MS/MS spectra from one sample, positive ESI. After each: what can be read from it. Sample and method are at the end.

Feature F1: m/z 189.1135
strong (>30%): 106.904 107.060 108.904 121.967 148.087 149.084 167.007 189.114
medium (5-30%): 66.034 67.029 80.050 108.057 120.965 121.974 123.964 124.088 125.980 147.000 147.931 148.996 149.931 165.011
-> Best ion formula, uncertain: C10H13N4+. Some main peaks are unassigned, so the spectrum may be mixed. RT = 465 s

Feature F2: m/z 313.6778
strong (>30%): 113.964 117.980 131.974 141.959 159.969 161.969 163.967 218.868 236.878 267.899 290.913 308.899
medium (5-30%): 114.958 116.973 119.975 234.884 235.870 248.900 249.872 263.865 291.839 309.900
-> Likely inorganic or metal-containing ion. Estimated probability 0.80. RT = 468 s

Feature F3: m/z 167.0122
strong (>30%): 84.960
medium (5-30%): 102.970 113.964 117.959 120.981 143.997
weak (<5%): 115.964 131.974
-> Likely inorganic or metal-containing ion. Estimated probability 0.80. RT = 469 s

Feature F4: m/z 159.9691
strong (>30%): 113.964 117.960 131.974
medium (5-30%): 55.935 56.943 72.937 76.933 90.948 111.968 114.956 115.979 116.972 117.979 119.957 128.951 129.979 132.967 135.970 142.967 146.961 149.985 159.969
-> Likely inorganic or metal-containing ion. Estimated probability 0.80. RT = 469 s

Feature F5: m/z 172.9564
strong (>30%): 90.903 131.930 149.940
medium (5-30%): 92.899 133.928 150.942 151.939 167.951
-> Likely inorganic or metal-containing ion. Estimated probability 0.80. RT = 468 s

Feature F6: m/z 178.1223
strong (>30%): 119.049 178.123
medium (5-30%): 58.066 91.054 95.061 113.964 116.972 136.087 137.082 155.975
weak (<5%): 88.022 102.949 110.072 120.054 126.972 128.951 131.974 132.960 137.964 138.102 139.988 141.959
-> Neutral losses: C3H9N to 119.049. C11H16NO+; most likely C11H16NO as [M]+. No structure assigned. Estimated probability 0.81. RT = 465 s.
Chance of each structure for C11H16NO [M]+: trimethyl(phenacyl)azanium, C[N+](C)(C)CC(=O)c1ccccc1, p=0.25; (3-formylphenyl)methyl-trimethylazanium, C[N+](C)(C)Cc1cccc(C=O)c1, p=0.04; (2-formylphenyl)methyl-trimethylazanium, C[N+](C)(C)Cc1ccccc1C=O, p=0.03; something else, p=0.68

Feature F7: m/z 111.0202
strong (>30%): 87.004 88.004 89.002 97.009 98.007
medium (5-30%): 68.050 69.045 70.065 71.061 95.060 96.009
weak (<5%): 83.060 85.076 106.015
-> No formula scored well. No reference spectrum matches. RT = 465 s

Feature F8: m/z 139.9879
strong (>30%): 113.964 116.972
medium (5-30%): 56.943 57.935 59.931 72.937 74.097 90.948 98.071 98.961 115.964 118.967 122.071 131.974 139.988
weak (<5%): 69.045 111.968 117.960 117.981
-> Likely inorganic or metal-containing ion. Estimated probability 0.80. RT = 466 s

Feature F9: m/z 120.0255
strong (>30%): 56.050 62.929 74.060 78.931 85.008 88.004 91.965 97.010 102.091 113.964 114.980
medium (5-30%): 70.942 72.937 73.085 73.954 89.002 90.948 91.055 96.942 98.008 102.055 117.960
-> Likely inorganic or metal-containing ion. This scan alone may not settle the call. Estimated probability 0.78. RT = 467 s

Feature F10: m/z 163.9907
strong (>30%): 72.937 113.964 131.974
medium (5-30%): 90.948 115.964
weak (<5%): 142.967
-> Likely inorganic or metal-containing ion. Estimated probability 0.80. RT = 471 s

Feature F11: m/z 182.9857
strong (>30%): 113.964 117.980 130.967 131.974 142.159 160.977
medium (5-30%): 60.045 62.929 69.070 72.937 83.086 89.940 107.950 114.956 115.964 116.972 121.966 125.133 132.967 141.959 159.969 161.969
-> Likely inorganic or metal-containing ion. This scan alone may not settle the call. Estimated probability 0.78. RT = 464 s

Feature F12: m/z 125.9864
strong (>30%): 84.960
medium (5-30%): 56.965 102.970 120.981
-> Probably not a sample metabolite as such: calcium adduct ion, CaC3H4NO2+. Estimated probability 0.65. RT = 470 s

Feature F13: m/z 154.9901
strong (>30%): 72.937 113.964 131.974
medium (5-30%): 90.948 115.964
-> Likely inorganic or metal-containing ion. Estimated probability 0.80. RT = 468 s

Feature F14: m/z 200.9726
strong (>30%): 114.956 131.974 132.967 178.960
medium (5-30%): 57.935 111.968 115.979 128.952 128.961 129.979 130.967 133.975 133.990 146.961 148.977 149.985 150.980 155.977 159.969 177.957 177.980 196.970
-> Likely inorganic or metal-containing ion. Estimated probability 0.80. RT = 467 s

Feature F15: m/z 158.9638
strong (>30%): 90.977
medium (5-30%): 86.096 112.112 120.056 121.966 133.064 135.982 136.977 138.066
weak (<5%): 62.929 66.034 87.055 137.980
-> Probably not a sample metabolite as such: iron adduct ion, FeC6H3N2+. This scan alone may not settle the call. Estimated probability 0.92. RT = 464 s

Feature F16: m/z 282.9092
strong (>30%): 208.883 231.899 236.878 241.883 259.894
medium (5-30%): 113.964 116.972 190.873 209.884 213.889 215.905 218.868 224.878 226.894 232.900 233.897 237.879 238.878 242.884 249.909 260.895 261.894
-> Likely inorganic or metal-containing ion. Estimated probability 0.80. RT = 469 s

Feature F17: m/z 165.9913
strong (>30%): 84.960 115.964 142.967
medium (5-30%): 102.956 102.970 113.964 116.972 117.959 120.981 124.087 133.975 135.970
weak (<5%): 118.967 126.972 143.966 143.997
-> Likely inorganic or metal-containing ion. Estimated probability 0.80. RT = 468 s

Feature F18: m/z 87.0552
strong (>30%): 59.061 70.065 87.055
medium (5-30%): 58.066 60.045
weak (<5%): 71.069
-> Neutral losses: HCN to 60.045, CO to 59.061. Main product ions: 60.045 C2H6NO+, 59.061 C2H7N2+. C3H7N2O+; most likely C3H6N2O as [M+H]+. No structure assigned. RT = 465 s

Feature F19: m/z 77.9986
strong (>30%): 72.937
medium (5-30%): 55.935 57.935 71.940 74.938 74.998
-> Likely inorganic or metal-containing ion. Estimated probability 0.80. RT = 467 s

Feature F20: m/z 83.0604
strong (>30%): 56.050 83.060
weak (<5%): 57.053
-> Neutral losses: HCN to 56.050. C4H7N2+; most likely C4H6N2 as [M+H]+. No structure assigned. Estimated probability 0.95. RT = 466 s.
Chance of each structure for C4H6N2 [M+H]+: Fomepizole, Cc1cn[nH]c1, p=0.39; 4-methylimidazole, Cc1cnc[nH]1, p=0.09; something else, p=0.52

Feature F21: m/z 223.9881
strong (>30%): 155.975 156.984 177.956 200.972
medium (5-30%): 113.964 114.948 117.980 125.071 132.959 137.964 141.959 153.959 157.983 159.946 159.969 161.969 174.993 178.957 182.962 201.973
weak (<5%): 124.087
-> Likely inorganic or metal-containing ion. Estimated probability 0.80. RT = 466 s

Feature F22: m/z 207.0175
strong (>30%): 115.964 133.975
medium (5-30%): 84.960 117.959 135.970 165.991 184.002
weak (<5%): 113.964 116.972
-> Likely inorganic or metal-containing ion. Estimated probability 0.80. RT = 468 s

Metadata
Source: Mus musculus
Acquired on: Q-Exactive
Preparation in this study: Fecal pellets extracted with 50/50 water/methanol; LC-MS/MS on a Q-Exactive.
Treatment: room air control
Cage: 12
Latitude and longitude as deposited: 32.84 N, 117.26 W
Extract: 50/50 water/methanol
Genotype: LDLR knockout
Time: collection 8
Dose: 4 weeks
Material: feces
Medium: high-fat diet
Setting: On counter
Project: Mouse Fecal Metabolites
Keywords: Mouse, Fecal, Feces
